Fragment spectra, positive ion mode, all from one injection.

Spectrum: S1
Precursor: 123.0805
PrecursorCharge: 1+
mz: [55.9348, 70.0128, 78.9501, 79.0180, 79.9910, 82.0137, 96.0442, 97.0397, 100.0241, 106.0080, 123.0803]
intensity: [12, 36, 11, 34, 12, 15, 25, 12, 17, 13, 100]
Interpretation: Likely formula C8H10O ([M+H]+, ion C8H11O+). It comes off at 0.3 min.

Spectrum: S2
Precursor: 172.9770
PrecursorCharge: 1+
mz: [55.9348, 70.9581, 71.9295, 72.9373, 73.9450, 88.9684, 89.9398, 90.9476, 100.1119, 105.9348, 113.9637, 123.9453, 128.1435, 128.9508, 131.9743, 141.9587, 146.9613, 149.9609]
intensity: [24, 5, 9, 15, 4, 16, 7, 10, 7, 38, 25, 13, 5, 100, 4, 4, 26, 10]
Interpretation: Likely inorganic or metal-containing ion. Confidence 0.80. It comes off at 0.3 min.

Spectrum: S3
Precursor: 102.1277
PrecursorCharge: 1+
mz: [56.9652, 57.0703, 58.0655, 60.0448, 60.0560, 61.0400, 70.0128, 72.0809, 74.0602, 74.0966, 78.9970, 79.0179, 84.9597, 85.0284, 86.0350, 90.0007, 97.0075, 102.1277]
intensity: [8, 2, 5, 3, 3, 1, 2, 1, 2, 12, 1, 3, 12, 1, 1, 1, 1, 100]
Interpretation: Likely formula C6H15N ([M+H]+, ion C6H16N+). It comes off at 0.3 min.

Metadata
Mass spectrometer: Q Exactive
This injection: run type: blank
Title: Mice GI lumen contents
Keywords: Metabolomics, Mice, Mice GI contents
